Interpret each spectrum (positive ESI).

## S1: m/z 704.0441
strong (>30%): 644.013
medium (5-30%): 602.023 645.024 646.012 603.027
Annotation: No formula scored well. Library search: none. Elutes at 0.1 min.

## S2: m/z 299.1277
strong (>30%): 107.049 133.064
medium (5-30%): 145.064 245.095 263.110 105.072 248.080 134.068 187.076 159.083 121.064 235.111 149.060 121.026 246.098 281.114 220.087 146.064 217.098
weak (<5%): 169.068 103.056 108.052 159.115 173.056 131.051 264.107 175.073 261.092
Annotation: Precursor loses 3 H2O to 245.095. Likely Enterolactone, O=C1OCC(Cc2cccc(O)c2)C1Cc1cccc(O)c1 (C18H18O4, [M+H]+). Class: Furanoid lignans. Elutes at 3.2 min.
Possible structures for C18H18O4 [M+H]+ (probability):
Enterolactone, O=C1OCC(Cc2cccc(O)c2)C1Cc1cccc(O)c1: 0.87
not listed: 0.13

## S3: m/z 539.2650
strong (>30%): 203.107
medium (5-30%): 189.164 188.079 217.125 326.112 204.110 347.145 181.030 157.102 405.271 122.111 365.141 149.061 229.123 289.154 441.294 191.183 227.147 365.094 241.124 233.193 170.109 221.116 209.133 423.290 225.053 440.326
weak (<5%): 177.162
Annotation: Assigned ions: 326.112 C17H16N3O4+, 203.107 C13H15O2+, 189.164 C14H21+. Best ion formula, uncertain: C32H35N4O4+. Elutes at 3.6 min.

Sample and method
Species named by the depositors: Chordata
MS platform: maXis
Sample metadata: material: feces (bile acid extract); method: C18 reverse phase, ESI positive, maXis Impact HD; health: no disease reported; extract: methanol (100%); animal group: mammal
Dataset: TEST Bile Acids
